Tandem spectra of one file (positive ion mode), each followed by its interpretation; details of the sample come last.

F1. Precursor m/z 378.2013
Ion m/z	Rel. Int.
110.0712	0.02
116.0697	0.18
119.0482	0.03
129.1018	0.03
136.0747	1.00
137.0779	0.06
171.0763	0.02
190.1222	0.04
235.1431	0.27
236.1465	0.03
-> Likely Tyr-Val-Pro, CC(C)C(NC(=O)C(N)Cc1ccc(O)cc1)C(=O)N1CCCC1C(=O)O or a close isomer (C19H27N3O5, [M+H]+). Class: Carboxylic acids and derivatives. (p = 0.79). It comes off at 227 s.
Annotated peaks: 116.0697: C5H10NO2+ | 136.0747: C8H10NO+ | 235.1431: C13H19N2O2+
Chance of each structure for C19H27N3O5 [M+H]+: 79% Tyr-Val-Pro, CC(C)C(NC(=O)C(N)Cc1ccc(O)cc1)C(=O)N1CCCC1C(=O)O | 21% other

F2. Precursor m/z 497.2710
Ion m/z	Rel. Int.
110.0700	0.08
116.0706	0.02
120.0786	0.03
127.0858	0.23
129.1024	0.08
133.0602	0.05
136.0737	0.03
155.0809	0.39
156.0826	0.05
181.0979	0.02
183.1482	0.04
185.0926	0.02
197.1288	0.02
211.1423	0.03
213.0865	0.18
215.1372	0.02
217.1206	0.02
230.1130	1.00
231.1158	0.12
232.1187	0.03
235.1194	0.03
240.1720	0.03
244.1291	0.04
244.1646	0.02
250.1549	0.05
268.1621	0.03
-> [M+H]+ of C22H36N6O7; a weak lead is CCC(C)C(NC(=O)C1CCCN1C(=O)CN)C(=O)N1CCCC1C(=O)NC(CC(N)=O)C(=O)O or something close to it. Class: Polypeptides. (p = 0.51). It comes off at 229 s.
Annotated peaks: 110.0700: C5H8N3+ | 127.0858: C6H11N2O+ | 129.1024: C6H13N2O+ | 133.0602: C4H9N2O3+ | 155.0809: C7H11N2O2+ | 230.1130: C9H16N3O4+
Chance of each structure for C22H36N6O7 [M+H]+: 22% CCC(C)C(NC(=O)C1CCCN1C(=O)CN)C(=O)N1CCCC1C(=O)NC(CC(N)=O)C(=O)O | 6% CC(C)CC(NC(=O)C1CCCN1C(=O)CN)C(=O)N1CCCC1C(=O)NC(CC(N)=O)C(=O)O (in silico) | 72% other

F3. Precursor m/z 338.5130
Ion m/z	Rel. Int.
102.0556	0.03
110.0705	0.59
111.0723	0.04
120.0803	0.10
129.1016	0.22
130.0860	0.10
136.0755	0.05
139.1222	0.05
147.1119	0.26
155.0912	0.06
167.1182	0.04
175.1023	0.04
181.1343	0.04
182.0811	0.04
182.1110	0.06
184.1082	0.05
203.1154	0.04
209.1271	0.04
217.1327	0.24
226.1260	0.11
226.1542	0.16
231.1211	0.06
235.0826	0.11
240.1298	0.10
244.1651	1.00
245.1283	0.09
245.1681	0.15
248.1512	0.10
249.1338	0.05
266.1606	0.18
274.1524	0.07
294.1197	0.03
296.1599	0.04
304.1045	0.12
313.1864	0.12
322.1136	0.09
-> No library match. No formula scored well. Small ions: 130.0860 C6H12NO2+, 129.1016 C6H13N2O+, 120.0803 C8H10N+, 110.0705 C5H8N3+. Often a marker: 110.0705 (histidine immonium); isomers are possible. It comes off at 219 s.

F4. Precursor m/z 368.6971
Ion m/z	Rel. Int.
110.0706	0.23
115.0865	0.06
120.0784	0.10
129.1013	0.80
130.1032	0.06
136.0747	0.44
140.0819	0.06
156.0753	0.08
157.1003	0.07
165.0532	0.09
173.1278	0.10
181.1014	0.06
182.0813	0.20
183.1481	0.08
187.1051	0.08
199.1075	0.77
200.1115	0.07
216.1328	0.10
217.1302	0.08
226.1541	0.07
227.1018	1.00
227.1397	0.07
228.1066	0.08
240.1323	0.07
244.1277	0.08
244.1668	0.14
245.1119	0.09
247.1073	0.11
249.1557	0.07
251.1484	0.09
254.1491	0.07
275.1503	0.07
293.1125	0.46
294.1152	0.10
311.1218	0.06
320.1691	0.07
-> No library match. No formula scored well. Small ions: 157.1003 C12H13+, 156.0753 C6H10N3O2+, 115.0865 C5H11N2O+, 110.0706 C5H8N3+. Often a marker: 110.0706 (histidine immonium); isomers are possible. It comes off at 223 s.

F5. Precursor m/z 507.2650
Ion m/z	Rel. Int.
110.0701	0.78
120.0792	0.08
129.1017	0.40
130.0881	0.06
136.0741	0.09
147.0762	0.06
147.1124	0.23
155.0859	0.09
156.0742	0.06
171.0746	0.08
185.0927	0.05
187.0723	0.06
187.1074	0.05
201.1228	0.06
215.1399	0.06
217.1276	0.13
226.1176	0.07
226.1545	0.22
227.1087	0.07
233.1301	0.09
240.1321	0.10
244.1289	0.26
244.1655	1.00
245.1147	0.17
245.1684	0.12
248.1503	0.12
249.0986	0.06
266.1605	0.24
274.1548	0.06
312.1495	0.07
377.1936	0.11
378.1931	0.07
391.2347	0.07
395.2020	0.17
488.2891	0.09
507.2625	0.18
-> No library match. No formula scored well. Small ions: 147.1124 C6H15N2O2+, 147.0762 C5H11N2O3+, 129.1017 C6H13N2O+, 110.0701 C5H8N3+. Often a marker: 110.0701 (histidine immonium); isomers are possible. It comes off at 221 s.

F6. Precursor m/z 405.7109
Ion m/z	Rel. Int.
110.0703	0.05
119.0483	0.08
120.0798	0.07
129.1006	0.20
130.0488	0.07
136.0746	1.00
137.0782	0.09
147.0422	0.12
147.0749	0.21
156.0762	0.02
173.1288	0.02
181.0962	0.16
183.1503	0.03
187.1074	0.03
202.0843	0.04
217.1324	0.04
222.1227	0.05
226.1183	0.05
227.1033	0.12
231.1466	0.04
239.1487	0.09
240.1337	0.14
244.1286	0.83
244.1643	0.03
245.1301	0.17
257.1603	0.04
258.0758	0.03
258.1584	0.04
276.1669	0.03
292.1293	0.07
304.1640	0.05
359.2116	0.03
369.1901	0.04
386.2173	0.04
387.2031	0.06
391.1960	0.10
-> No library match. No formula scored well. Small ions: 130.0488 C5H8NO3+, 120.0798 C8H10N+, 110.0703 C5H8N3+. It comes off at 227 s.

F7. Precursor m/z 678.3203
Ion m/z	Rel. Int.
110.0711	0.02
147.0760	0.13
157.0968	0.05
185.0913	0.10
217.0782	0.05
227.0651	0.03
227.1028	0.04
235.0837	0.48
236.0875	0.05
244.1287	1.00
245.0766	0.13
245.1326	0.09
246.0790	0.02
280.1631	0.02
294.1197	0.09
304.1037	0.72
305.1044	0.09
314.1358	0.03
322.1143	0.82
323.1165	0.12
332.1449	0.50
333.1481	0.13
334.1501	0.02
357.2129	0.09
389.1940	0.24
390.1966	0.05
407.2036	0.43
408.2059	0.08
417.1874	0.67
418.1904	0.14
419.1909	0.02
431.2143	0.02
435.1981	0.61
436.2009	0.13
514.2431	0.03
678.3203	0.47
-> Ion formula probably C29H44N9O10+. (p = 0.61). It comes off at 221 s.
Annotated peaks: 147.0760: C5H11N2O3+ | 157.0968: C7H13N2O2+ | 185.0913: C8H13N2O3+ | 227.1028: C11H11N6+ | 294.1197: C13H12N9+ | 678.3203: C29H44N9O10+ (precursor)

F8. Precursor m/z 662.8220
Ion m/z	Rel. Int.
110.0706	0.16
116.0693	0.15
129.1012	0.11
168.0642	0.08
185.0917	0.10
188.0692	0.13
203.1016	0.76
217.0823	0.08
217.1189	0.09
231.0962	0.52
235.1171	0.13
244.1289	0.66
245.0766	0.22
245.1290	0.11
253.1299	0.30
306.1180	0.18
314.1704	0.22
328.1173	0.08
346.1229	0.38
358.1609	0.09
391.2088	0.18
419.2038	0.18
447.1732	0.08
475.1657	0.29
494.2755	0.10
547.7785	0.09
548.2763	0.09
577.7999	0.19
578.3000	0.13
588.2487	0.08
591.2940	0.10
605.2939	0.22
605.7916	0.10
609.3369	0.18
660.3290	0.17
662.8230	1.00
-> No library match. No formula scored well. Small ions: 110.0706 C5H8N3+. Often a marker: 110.0706 (histidine immonium); isomers are possible. It comes off at 232 s.

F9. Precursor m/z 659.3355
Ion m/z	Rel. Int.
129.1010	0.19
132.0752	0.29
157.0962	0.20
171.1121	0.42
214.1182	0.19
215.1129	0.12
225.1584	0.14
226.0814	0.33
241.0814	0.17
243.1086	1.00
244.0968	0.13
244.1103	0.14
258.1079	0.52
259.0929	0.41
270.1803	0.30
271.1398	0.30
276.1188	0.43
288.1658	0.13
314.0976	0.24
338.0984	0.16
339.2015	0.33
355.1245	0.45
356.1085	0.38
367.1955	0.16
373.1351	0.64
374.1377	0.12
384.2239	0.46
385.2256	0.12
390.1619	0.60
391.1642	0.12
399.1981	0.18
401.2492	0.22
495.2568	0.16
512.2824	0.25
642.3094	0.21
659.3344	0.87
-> C27H47N8O11+; most likely C27H46N8O11 as [M+H]+. No structure assigned. (p = 0.89). It comes off at 222 s.
Annotated peaks: 129.1010: C6H13N2O+ | 157.0962: C7H13N2O2+ | 171.1121: C8H15N2O2+ | 214.1182: C9H16N3O3+ | 215.1129: C8H15N4O3+ | 225.1584: C12H21N2O2+ | 226.0814: C9H12N3O4+ | 244.0968: C14H14NO3+ | 259.0929: C11H11N6O2+ | 270.1803: C13H24N3O3+ | 288.1658: C11H22N5O4+ | 338.0984: C15H12N7O3+ | 659.3344: C27H47N8O11+ (precursor)
Chance of each structure for C27H46N8O11 [M+H]+: 16% CCC(C)C(N)C(=O)NCC(=O)NC(C(=O)NC(CC(N)=O)C(=O)NC(CCC(N)=O)C(=O)NC(CCC(=O)O)C(=O)O)C(C)C (in silico) | 84% other

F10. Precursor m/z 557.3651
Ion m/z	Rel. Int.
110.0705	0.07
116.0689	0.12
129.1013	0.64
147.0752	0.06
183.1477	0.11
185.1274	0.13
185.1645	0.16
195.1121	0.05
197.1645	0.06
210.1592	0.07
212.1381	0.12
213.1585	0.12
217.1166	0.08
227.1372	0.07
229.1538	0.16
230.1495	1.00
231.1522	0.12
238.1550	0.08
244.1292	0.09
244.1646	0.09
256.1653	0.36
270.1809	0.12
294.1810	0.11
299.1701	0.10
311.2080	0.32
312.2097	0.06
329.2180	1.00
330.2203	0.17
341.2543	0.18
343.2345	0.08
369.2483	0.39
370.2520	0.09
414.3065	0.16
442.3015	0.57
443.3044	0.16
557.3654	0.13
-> [M+H]+ of C26H48N6O7; a weak lead is CCC(C)C(NC(=O)C(NC(=O)C(CCCCN)NC(=O)C(N)C(C)O)C(C)C)C(=O)N1CCCC1C(=O)O or something close to it. (p = 0.52). It comes off at 229 s.
Annotated peaks: 110.0705: C5H8N3+ | 129.1013: C6H13N2O+ | 147.0752: C5H11N2O3+ | 183.1477: C10H19N2O+ | 185.1274: C9H17N2O2+ | 185.1645: C10H21N2O+ | 195.1121: C10H15N2O2+ | 197.1645: C11H21N2O+ | 210.1592: C11H20N3O+ | 212.1381: C10H18N3O2+ | 213.1585: C11H21N2O2+ | 217.1166: C9H17N2O4+ | 227.1372: C11H19N2O3+ | 229.1538: C11H21N2O3+ | 230.1495: C10H20N3O3+ | 244.1646: C11H22N3O3+ | 256.1653: C12H22N3O3+ | 270.1809: C13H24N3O3+ | 299.1701: C13H23N4O4+ | 311.2080: C17H29NO4+• | 369.2483: C18H33N4O4+ | 414.3065: C20H40N5O4+ | 442.3015: C21H40N5O5+ | 557.3654: C26H49N6O7+ (precursor)
Chance of each structure for C26H48N6O7 [M+H]+: 37% CCC(C)C(NC(=O)C(NC(=O)C(CCCCN)NC(=O)C(N)C(C)O)C(C)C)C(=O)N1CCCC1C(=O)O | 63% other

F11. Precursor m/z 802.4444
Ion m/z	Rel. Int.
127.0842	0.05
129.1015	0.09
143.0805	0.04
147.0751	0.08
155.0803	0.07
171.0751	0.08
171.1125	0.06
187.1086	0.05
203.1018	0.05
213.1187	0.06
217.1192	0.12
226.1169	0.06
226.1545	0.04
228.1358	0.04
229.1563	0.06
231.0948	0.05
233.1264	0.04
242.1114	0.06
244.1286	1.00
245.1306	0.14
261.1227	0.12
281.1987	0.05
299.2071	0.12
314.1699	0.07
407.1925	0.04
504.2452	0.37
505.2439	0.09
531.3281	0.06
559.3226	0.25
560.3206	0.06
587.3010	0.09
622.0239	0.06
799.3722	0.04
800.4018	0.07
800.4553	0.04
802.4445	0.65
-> [M+H]+ of C38H59N9O10; a weak lead is CC(NC(=O)C(N)CCCCN)C(=O)NC(C(=O)N1CCCC1C(=O)NC(Cc1ccc(O)cc1)C(=O)N1CCCC1C(=O)NC(CCC(N)=O)C(=O)O)C(C)C or something close to it. (p = 0.51). It comes off at 226 s.
Annotated peaks: 129.1015: C6H13N2O+ | 143.0805: C6H11N2O2+ | 147.0751: C5H11N2O3+ | 155.0803: C7H11N2O2+ | 171.0751: C7H11N2O3+ | 171.1125: C8H15N2O2+ | 203.1018: C8H15N2O4+ | 213.1187: C5H17N4O5+ | 217.1192: C10H13N6+ | 226.1169: C10H16N3O3+ | 226.1545: C11H20N3O2+ | 261.1227: C14H17N2O3+ | 281.1987: C19H25N2+ | 299.2071: C14H27N4O3+ | 587.3010: C25H43N6O10+ | 802.4445: C38H60N9O10+ (precursor)
Chance of each structure for C38H59N9O10 [M+H]+: 35% CC(NC(=O)C(N)CCCCN)C(=O)NC(C(=O)N1CCCC1C(=O)NC(Cc1ccc(O)cc1)C(=O)N1CCCC1C(=O)NC(CCC(N)=O)C(=O)O)C(C)C | 65% other

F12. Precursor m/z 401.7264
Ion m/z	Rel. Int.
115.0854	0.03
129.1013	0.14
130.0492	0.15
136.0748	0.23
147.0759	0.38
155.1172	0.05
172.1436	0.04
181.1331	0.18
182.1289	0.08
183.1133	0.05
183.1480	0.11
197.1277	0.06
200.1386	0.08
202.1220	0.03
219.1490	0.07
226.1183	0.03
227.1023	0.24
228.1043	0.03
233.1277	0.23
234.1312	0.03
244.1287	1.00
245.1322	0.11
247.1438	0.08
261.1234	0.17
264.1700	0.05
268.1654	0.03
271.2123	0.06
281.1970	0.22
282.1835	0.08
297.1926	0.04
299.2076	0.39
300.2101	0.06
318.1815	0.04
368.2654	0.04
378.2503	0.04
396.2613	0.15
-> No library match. No formula scored well. Small ions: 147.0759 C5H11N2O3+, 130.0492 C5H8NO3+. It comes off at 222 s.

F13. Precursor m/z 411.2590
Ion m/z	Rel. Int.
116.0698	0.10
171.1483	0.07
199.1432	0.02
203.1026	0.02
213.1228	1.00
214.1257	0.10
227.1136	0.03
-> Likely CC(C)C(N)C(=O)NC(C(=O)N1CCCC1C(=O)N1CCCC1C(=O)O)C(C)C or a close isomer (C20H34N4O5, [M+H]+). Class: Polypeptides. (p = 0.78). It comes off at 224 s.
Annotated peaks: 116.0698: C5H10NO2+ | 171.1483: C9H19N2O+ | 213.1228: C10H17N2O3+
Chance of each structure for C20H34N4O5 [M+H]+: 78% CC(C)C(N)C(=O)NC(C(=O)N1CCCC1C(=O)N1CCCC1C(=O)O)C(C)C | 22% other

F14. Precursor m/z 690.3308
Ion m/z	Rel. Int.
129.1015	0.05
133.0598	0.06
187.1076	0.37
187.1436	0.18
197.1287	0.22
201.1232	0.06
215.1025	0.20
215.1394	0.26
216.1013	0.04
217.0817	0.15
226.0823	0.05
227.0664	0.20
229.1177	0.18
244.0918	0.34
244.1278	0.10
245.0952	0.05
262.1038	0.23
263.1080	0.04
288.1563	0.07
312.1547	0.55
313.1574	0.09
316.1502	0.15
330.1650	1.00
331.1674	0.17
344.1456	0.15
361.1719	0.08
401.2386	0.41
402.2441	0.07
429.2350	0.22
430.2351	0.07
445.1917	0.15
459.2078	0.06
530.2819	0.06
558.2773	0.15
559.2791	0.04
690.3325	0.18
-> C28H48N7O13+; most likely C28H47N7O13 as [M+H]+. No structure assigned. (p = 0.79). It comes off at 218 s.
Annotated peaks: 129.1015: C6H13N2O+ | 133.0598: C4H9N2O3+ | 187.1076: C8H15N2O3+ | 187.1436: C9H19N2O2+ | 201.1232: C9H17N2O3+ | 216.1013: C13H14NO2+ | 226.0823: C10H8N7+ | 227.0664: C10H7N6O+ | 244.0918: C9H14N3O5+ | 244.1278: C10H18N3O4+ | 262.1038: C10H12N7O2+ | 288.1563: C13H18N7O+ | 344.1456: C15H18N7O3+ | 401.2386: C18H33N4O6+ | 445.1917: C18H29N4O9+

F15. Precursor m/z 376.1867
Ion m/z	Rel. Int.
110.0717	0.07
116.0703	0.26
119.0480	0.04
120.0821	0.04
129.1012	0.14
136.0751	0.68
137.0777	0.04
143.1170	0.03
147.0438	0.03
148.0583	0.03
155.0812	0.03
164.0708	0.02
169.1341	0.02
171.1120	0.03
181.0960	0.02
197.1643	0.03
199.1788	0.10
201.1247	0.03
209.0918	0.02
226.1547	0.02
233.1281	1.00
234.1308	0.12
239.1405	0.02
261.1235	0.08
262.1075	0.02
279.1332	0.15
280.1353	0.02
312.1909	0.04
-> [M+H]+ of C19H25N3O5; a weak lead is Pro-Tyr-Pro, O=C(NC(Cc1ccc(O)cc1)C(=O)N1CCCC1C(=O)O)C1CCCN1 or something close to it. (p = 0.61). It comes off at 221 s.
Annotated peaks: 116.0703: C5H10NO2+ | 119.0480: C8H7O+ | 129.1012: C6H13N2O+ | 136.0751: C8H10NO+ | 233.1281: C13H17N2O2+ | 279.1332: C14H19N2O4+ loss of C5H7NO
Chance of each structure for C19H25N3O5 [M+H]+: 61% Pro-Tyr-Pro, O=C(NC(Cc1ccc(O)cc1)C(=O)N1CCCC1C(=O)O)C1CCCN1 | 8% Tyr-Pro-Pro, NC(Cc1ccc(O)cc1)C(=O)N1CCCC1C(=O)N1CCCC1C(=O)O | 31% other

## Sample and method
Species: Cutibacterium acnes
MS platform: maXis
Preparation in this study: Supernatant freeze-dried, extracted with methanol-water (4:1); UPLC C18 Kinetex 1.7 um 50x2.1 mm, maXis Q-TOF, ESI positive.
Time: day 11
Extract: methanol-water (4:1)
Material: culture supernatant
Strain: KPA171202
Treatment: monoculture
Medium: BHI broth, anaerobic
Data set: C.acnes and S.aureus BHI coculture
Accession: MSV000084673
